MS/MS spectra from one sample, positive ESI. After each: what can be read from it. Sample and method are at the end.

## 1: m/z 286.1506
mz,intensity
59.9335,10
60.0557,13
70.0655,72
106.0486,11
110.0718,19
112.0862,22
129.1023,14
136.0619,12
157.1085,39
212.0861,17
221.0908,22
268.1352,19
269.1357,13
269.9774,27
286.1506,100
Ion formula C11H20N5O4+; adduct and structure open. Class: Carboxylic acids and derivatives. A better scan would help confirm this. Estimated probability 0.97. The spectrum may be mixed. RT 2.2 min. CE 32.
Peaks: 286.1506: precursor; 221.0908: C9H11N5O2+•; 157.1085: C6H13N4O+ (loss of C5H7NO3); 136.0619: C5H6N5+ (loss of C6H14O4); 129.1023: C6H13N2O+ (loss of C5H7N3O3); 112.0862: C5H10N3+ (loss of C6H10N2O4); 110.0718: C5H8N3+ (loss of C6H12N2O4); 70.0655: C4H8N+

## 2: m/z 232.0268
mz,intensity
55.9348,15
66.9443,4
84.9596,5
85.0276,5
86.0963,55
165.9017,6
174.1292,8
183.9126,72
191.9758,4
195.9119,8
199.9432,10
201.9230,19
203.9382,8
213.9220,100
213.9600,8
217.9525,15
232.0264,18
Reads as inorganic or metal-containing ion. Estimated probability 0.80. The spectrum may be mixed. RT 2.1 min. CE 32.

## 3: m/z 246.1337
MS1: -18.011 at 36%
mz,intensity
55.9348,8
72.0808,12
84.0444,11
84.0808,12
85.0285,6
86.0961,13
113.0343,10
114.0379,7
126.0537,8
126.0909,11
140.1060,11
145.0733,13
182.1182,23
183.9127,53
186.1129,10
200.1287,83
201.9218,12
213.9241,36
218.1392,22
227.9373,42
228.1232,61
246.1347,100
Ion formula probably C11H20NO5+. Estimated probability 0.81. RT 2.1 min. CE 32.
Peaks: 246.1347: precursor; 228.1232: C11H18NO4+ (loss of H2O); 218.1392: C10H20NO4+ (loss of CO); 200.1287: C10H18NO3+ (loss of CH2O2); 186.1129: C9H16NO3+ (loss of C2H4O2); 182.1182: C10H16NO2+ (loss of CH2O2 + H2O); 126.0909: C7H12NO+ (loss of C4H8O4); 86.0961: C5H12N+ (loss of C6H8O5); 85.0285: C4H5O2+ (loss of C7H15NO3); 84.0808: C5H10N+ (loss of C6H10O5); 84.0444: C4H6NO+ (loss of C7H14O4); 72.0808: C4H10N+ (loss of C7H10O5)

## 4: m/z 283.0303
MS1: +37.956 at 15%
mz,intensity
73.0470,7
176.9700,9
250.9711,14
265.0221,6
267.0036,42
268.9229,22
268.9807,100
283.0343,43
Reads as inorganic or metal-containing ion. Estimated probability 0.80. RT 2.1 min. CE 32.

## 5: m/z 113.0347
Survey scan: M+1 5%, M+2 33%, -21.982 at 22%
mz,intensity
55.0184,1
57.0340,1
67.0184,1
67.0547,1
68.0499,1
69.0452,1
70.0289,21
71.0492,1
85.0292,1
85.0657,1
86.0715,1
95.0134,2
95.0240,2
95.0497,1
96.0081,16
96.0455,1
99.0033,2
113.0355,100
Likely Uracil, O=c1cc[nH]c(=O)[nH]1 or a close isomer (C4H4N2O2, [M+H]+). Class: Diazines. Estimated probability 0.80. RT 2.2 min. CE 32.
Structure candidates for C4H4N2O2 [M+H]+, most likely first: Uracil, O=c1cc[nH]c(=O)[nH]1, p=0.43; not listed, p=0.57
Peaks: 113.0355: precursor; 96.0081: C4H2NO2+ (loss of NH3); 95.0240: C4H3N2O+ (loss of H2O); 70.0289: C3H4NO+ (loss of HNCO)

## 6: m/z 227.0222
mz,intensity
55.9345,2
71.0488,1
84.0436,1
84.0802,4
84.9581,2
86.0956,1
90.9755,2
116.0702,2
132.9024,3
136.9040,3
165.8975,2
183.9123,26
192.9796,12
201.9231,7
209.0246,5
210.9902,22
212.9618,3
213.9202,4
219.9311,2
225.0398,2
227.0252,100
Reads as metal adduct ion. Estimated probability 0.53. RT 2.1 min. CE 32.

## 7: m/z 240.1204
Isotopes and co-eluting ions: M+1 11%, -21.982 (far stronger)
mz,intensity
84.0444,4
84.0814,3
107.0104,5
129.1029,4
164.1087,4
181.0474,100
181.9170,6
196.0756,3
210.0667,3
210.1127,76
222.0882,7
[M+Na]+ of C10H19NO4, probably Propionylcarnitine, CCC(=O)OC(CC(=O)[O-])C[N+](C)(C)C. A better scan would help confirm this. Estimated probability 0.81. RT 2.1 min. CE 32.
Structure candidates for C10H19NO4 [M+Na]+, most likely first: Propionylcarnitine, CCC(=O)OC(CC(=O)[O-])C[N+](C)(C)C, p=0.81; not listed, p=0.19
Peaks: 181.0474: C7H10NaO4+ (*CC(CC(=O)[O-])OC(=O)CC); 107.0104: C4H4NaO2+ (loss of C6H15NO2)

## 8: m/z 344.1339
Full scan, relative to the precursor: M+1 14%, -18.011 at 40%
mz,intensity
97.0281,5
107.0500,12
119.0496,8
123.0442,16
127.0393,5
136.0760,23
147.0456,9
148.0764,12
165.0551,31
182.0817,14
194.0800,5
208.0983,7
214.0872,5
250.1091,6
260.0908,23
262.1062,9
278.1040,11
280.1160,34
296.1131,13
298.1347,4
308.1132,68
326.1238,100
Likely N-Fructosyl tyrosine, O=C(O)C(Cc1ccc(O)cc1)NCC1(O)OC(CO)C(O)C1O or a close isomer (C15H21NO8, [M+H]+). Class: Carboxylic acids and derivatives. Estimated probability 0.81. RT 2.1 min. CE 32.
Structure candidates for C15H21NO8 [M+H]+, most likely first: N-(1-deoxy-fructopyranos-1-yl)-tyrosine betaine, O=C(O)C(Cc1ccc(O)cc1)NCC1(O)OCC(O)C(O)C1O, p=0.18; N-Fructosyl tyrosine, O=C(O)C(Cc1ccc(O)cc1)NCC1(O)OC(CO)C(O)C1O, p=0.17; O=C(O)C(Cc1ccc(O)cc1)NCC(=O)C(O)C(O)C(O)CO, p=0.03; not listed, p=0.62
Peaks: 326.1238: C15H20NO7+ (loss of H2O); 308.1132: C15H18NO6+ (loss of 2 H2O); 296.1131: C14H18NO6+ (loss of CH4O2); 214.0872: C13H12NO2+ (loss of C2H10O6); 182.0817: C9H12NO3+ (loss of C6H10O5); 165.0551: C9H9O3+ (loss of C6H13NO5); 148.0764: C9H10NO+ (loss of C6H12O7); 136.0760: C8H10NO+; 127.0393: C6H7O3+; 123.0442: C7H7O2+; 119.0496: C8H7O+; 107.0500: C7H7O+; 97.0281: C5H5O2+

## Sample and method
Organism: Homo sapiens
Acquired on: Thermo Q Exactive HF-X Orbitrap
Preparation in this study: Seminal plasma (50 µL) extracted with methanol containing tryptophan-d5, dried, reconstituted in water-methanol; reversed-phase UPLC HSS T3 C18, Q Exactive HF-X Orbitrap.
Birth outcome: Not-live birth
Material: seminal plasma
Clinical group: normal semen quality
This injection: seminal quality: NSQ
Dataset: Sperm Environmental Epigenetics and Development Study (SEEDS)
